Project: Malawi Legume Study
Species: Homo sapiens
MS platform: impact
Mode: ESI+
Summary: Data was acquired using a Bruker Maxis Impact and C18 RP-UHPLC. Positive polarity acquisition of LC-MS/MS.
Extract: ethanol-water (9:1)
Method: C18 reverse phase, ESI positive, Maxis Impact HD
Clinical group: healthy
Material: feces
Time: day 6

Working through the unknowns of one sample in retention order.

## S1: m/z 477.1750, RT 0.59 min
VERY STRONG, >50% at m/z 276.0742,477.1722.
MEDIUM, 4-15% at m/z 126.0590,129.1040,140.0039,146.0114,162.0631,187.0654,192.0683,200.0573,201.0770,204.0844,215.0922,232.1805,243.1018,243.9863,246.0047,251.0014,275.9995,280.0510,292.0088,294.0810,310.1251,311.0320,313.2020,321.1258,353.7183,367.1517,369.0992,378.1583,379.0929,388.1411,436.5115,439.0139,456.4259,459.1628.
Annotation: Tentative formulas, best first: C23H30N2O7P+ (score 0.08, explains 81%). Mass differences fit H2O to 459.1628.

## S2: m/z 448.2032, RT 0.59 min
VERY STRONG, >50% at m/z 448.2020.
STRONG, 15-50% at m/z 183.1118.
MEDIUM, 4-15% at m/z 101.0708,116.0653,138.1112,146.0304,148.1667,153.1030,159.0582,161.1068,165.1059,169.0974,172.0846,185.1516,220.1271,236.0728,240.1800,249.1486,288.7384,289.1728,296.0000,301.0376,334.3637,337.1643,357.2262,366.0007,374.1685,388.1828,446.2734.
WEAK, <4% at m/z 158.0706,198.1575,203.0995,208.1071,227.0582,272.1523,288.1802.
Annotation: Mass differences fit C2H4O2 to 388.1828. Low-mass fragments fit 101.0708 C4H9N2O+.

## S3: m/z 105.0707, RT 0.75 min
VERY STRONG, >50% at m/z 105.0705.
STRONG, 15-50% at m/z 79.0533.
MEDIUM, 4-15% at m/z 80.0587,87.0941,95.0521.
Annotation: Ion formula C8H9+; adduct and structure open. A better scan would help confirm this.
